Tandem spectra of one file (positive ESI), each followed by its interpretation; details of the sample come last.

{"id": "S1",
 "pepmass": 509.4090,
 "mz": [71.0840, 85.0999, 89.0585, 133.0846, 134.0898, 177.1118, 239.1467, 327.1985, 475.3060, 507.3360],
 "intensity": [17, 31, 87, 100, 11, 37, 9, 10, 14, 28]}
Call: C27H57O8+; most likely C27H56O8 as [M+H]+. No structure assigned. Likely class: Organooxygen compounds. A better scan would help confirm this. It comes off at 6.9 min.
Chance of each structure for C27H56O8 [M+H]+: CCCCCCCCCCCCCOCCOCCOCCOCCOCCOCCOCCO 0.10; CC(C)CCCCCCCCCCOCCOCCOCCOCCOCCOCCOCCO 0.08; none of these 0.82

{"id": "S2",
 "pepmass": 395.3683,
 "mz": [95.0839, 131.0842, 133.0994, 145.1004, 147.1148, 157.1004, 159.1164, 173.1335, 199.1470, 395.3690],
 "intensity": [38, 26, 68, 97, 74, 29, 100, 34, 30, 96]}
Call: Ion formula probably C29H47+. Likely class: Steroids and steroid derivatives. It comes off at 7.3 min.
Chance of each structure: Ikshusterol, CCC(CCC(C)C1CCC2C3C(O)C=C4CC(O)CCC4(C)C3CCC12C)C(C)C as [M+H-2H2O]+ 0.19; Stigmast-4-ene-3,6-diol, CCC(CCC(C)C1CCC2C3CC(O)C4=CC(O)CCC4(C)C3CCC12C)C(C)C as [M+H-2H2O]+ 0.04; CCC(CCC(C)C1CCC2C3C=CC4=CC=CCC4(C)C3CCC12C)C(C)C as [M+H]+ 0.04; none of these 0.73

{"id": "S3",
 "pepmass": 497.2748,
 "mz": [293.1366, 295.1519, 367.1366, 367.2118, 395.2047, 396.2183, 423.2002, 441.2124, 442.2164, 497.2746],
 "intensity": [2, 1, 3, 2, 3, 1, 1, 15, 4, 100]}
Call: Neutral losses: C4H8 to 441.2124. C24H42NaO9+; most likely C24H42O9 as [M+Na]+. No structure assigned. Another ion of the same compound would help confirm this. It comes off at 7.2 min.

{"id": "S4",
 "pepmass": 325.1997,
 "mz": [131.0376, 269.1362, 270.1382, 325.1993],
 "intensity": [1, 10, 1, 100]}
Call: Neutral losses: C4H8 to 269.1362. [M+Na]+ of C16H30O5; best candidate, uncertain: dibutyl 2-butoxybutanedioate, CCCCOC(=O)CC(OCCCC)C(=O)OCCCC. Another ion of the same compound would help confirm this. It comes off at 7.0 min.

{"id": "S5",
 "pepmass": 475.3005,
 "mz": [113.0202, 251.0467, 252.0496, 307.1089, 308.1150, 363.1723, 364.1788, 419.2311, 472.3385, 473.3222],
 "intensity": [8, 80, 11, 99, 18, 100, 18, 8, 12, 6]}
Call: C28H44O4P+; most likely C28H43O4P as [M+H]+. No structure assigned. Likely class: Organic phosphoric acids and derivatives. It comes off at 7.6 min.
Chance of each structure for C28H43O4P [M+H]+: bis(2,4-ditert-butylphenyl) hydrogen phosphate, CC(C)(C)c1ccc(OP(=O)(O)Oc2ccc(C(C)(C)C)cc2C(C)(C)C)c(C(C)(C)C)c1 0.30; bis(2,6-ditert-butylphenyl) hydrogen phosphate, CC(C)(C)c1cccc(C(C)(C)C)c1OP(=O)(O)Oc1c(C(C)(C)C)cccc1C(C)(C)C 0.07; CC(C)(C)CC(C)(C)c1ccc(OP(=O)(O)Oc2ccc(C(C)(C)CC(C)(C)C)cc2)cc1 0.04; bis(3,5-ditert-butylphenyl) hydrogen phosphate, CC(C)(C)c1cc(OP(=O)(O)Oc2cc(C(C)(C)C)cc(C(C)(C)C)c2)cc(C(C)(C)C)c1 0.03; none of these 0.56

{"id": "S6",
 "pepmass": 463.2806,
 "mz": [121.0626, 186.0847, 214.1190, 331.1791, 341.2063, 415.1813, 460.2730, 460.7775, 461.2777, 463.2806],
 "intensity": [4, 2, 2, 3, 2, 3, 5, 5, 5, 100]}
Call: Ion formula probably C23H44O7P+. Another ion of the same compound would help confirm this. It comes off at 6.6 min.

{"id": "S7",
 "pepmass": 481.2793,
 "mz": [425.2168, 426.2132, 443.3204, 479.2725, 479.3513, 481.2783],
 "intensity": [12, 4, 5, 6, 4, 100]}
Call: Neutral losses: C4H8 to 425.2168. Ion formula C24H42NaO8+; adduct and structure open. Another ion of the same compound would help confirm this. It comes off at 7.8 min.

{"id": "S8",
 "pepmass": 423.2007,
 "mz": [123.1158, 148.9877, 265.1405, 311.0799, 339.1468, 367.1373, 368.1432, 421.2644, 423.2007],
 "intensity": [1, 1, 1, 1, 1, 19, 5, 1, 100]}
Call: Neutral losses: C4H8 to 367.1373. C20H32NaO8+; most likely C20H32O8 as [M+Na]+. No structure assigned. Another ion of the same compound would help confirm this. It comes off at 6.5 min.

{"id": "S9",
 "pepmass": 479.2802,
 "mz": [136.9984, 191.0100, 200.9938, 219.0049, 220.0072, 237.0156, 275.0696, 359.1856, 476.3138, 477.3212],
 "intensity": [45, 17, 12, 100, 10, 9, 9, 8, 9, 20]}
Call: Candidate ion formulas, none certain: C23H44O8P+ (78% of fragment height). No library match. It comes off at 7.0 min.

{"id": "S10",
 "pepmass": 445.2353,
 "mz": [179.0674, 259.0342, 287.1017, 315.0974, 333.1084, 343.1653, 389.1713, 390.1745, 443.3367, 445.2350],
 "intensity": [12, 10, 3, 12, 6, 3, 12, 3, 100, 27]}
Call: Neutral losses: C4H8 to 389.1713. Fragment formulas: 389.1713 C16H31NaO7P+, 315.0974 C12H21NaO6P+, 259.0342 C8H13NaO6P+, 179.0674 C8H12NaO3+. Ion formula probably C20H39NaO7P+. Much of the strong signal is not assigned to this ion. It comes off at 7.0 min.

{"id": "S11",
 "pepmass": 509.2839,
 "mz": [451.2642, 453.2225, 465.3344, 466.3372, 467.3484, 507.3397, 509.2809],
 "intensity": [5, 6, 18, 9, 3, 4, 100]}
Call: Neutral losses: C4H8 to 453.2225. Ion formula probably C29H43NaO4P+. Another ion of the same compound would help confirm this. It comes off at 7.4 min.

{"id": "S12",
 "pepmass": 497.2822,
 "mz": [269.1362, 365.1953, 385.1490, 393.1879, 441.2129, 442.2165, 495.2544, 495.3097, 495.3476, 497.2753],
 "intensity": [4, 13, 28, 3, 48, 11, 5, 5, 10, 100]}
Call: Ion formula C28H43NaO4P+; adduct and structure open. Another ion of the same compound would help confirm this. It comes off at 7.6 min.

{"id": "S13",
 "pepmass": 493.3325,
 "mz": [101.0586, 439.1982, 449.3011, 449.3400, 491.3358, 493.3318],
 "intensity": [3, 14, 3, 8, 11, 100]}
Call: Neutral losses: CO2 to 449.3400. Ion formula probably C30H46NaO4+. Another ion of the same compound would help confirm this. It comes off at 7.6 min.

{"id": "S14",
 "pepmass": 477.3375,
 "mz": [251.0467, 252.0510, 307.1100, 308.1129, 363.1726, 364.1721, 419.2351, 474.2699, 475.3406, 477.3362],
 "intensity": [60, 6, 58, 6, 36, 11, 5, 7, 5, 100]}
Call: Ion formula probably C30H46NaO3+. Another ion of the same compound would help confirm this. It comes off at 7.6 min.

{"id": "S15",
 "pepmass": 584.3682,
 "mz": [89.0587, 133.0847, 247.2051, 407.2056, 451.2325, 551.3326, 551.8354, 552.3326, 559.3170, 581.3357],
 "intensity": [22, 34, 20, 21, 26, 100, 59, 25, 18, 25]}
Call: Small ions: 89.0587 C4H9O2+. No formula scored well. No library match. It comes off at 6.5 min.

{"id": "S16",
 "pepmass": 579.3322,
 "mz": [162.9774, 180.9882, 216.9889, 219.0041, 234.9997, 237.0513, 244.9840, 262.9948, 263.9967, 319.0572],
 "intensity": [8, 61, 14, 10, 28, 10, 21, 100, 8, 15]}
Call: Ion formula probably C28H52O10P+. Another ion of the same compound would help confirm this. It comes off at 7.7 min.

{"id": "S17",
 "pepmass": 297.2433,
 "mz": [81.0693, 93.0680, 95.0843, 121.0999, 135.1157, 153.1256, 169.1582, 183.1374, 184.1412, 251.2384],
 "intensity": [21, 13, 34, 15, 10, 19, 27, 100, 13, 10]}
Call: Neutral losses: CH2O2 to 251.2384. Ion formula probably C18H33O3+. It comes off at 6.6 min.

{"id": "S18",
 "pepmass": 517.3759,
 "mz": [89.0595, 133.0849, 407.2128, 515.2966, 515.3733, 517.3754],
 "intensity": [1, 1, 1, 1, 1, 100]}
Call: Ion formula probably C26H54NaO8+. Another ion of the same compound would help confirm this. It comes off at 6.6 min.

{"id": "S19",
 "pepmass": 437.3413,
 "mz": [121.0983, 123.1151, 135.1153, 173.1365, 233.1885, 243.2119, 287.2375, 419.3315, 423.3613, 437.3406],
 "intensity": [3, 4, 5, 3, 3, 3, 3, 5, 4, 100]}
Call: Neutral losses: H2O to 419.3315. Ion formula probably C30H45O2+. It comes off at 8.5 min.

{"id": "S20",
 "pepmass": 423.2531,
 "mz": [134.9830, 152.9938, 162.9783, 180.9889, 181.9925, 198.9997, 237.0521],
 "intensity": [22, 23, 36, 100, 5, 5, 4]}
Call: [M+H]+ of C20H39O7P; best candidate, uncertain: dibutyl 2-dibutoxyphosphorylbutanedioate, CCCCOC(=O)CC(C(=O)OCCCC)P(=O)(OCCCC)OCCCC. Likely class: Organic phosphonic acids and derivatives. It comes off at 7.0 min.
Chance of each structure for C20H39O7P [M+H]+: dibutyl 2-dibutoxyphosphorylbutanedioate, CCCCOC(=O)CC(C(=O)OCCCC)P(=O)(OCCCC)OCCCC 0.64; none of these 0.36

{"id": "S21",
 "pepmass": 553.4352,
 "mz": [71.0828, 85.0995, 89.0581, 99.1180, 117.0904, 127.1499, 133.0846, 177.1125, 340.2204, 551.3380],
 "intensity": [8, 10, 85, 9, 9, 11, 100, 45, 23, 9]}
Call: Fragments: 177.1125 C8H17O4+, 133.0846 C6H13O3+, 127.1499 C9H19+, 89.0581 C4H9O2+. C29H61O9+; most likely C29H60O9 as [M+H]+. No structure assigned. It comes off at 7.0 min.
Chance of each structure for C29H60O9 [M+H]+: CCCCCCCCCCCC(C)OCCOCCOCCOCCOCCOCCOCCOCCO 0.14; CCCCCCCCCCCCCOCCOCCOCCOCCOCCOCCOCCOCCO 0.11; none of these 0.75

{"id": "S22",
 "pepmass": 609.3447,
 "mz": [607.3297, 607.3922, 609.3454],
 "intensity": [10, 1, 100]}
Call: Ion formula probably C34H50NaO8+. A better scan would help confirm this. It comes off at 6.9 min.

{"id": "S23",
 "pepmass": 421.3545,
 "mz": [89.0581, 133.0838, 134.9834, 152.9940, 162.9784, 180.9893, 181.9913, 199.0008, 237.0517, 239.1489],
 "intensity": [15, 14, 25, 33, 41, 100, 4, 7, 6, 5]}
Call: Ion formula probably C23H49O6+. Much of the strong signal is not assigned to this ion. It comes off at 7.1 min.

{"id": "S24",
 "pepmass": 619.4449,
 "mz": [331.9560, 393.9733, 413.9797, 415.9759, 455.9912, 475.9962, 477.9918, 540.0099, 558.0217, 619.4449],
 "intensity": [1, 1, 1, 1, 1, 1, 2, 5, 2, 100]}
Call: Ion formula probably C31H64NaO10+. Another ion of the same compound would help confirm this. It comes off at 6.8 min.

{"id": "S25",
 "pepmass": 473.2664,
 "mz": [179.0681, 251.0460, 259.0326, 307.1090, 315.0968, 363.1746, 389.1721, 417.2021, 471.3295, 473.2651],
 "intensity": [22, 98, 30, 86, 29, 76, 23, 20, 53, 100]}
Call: Neutral losses: C4H8 to 417.2021. No formula scored well. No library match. It comes off at 7.6 min.

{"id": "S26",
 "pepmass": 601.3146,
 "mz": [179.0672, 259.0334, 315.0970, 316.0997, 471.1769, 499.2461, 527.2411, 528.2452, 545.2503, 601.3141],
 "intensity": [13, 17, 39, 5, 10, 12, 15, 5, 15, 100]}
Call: Neutral losses: C4H8 to 545.2503. C28H51NaO10P+; most likely C28H51O10P as [M+Na]+. No structure assigned. A better scan would help confirm this. It comes off at 7.7 min.

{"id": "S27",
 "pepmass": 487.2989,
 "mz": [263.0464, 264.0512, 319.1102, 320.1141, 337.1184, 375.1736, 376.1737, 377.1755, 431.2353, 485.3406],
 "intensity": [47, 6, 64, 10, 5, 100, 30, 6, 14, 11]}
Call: Neutral losses: C4H8 to 431.2353. Assigned ions: 431.2353 C25H36O4P+, 375.1736 C21H28O4P+, 319.1102 C17H20O4P+. [M+H]+ of C29H43O4P; best candidate, uncertain: CC(C)(C)c1cc2c(c(C(C)(C)C)c1)OP(=O)(O)Oc1c(cc(C(C)(C)C)cc1C(C)(C)C)C2. Likely class: Organic phosphoric acids and derivatives. It comes off at 7.4 min.
Chance of each structure for C29H43O4P [M+H]+: CC(C)(C)c1cc2c(c(C(C)(C)C)c1)OP(=O)(O)Oc1c(cc(C(C)(C)C)cc1C(C)(C)C)C2 0.58; none of these 0.42

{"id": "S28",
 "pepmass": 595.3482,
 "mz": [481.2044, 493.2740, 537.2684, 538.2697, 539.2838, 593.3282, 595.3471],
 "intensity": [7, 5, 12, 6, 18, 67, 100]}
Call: Neutral losses: C4H8 to 539.2838. Candidate ion formulas, none certain: C30H52NaO10+ (100% of fragment height). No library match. It comes off at 8.4 min.

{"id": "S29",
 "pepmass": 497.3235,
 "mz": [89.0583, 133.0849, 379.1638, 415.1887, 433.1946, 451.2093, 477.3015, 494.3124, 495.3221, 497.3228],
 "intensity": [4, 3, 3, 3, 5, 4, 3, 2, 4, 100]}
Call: Small ions: 89.0583 C4H9O2+. No formula scored well. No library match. It comes off at 6.6 min.

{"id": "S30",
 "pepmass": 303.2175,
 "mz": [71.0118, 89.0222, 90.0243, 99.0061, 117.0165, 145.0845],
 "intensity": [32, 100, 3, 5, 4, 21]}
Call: [M+H]+ of C16H30O5; best candidate, uncertain: dibutyl 2-butoxybutanedioate, CCCCOC(=O)CC(OCCCC)C(=O)OCCCC. It comes off at 7.0 min.
Chance of each structure for C16H30O5 [M+H]+: dibutyl 2-butoxybutanedioate, CCCCOC(=O)CC(OCCCC)C(=O)OCCCC 0.59; bis(2-methylpropyl) 2-(2-methylpropoxy)butanedioate, CC(C)COC(=O)CC(OCC(C)C)C(=O)OCC(C)C 0.09; none of these 0.32

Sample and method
Species: Homo sapiens
Mass spectrometer: maXis
Material: rectal swab
Method: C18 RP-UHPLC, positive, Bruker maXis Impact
Treatment: before probiotic supplement
Clinical group: pregnant
Study: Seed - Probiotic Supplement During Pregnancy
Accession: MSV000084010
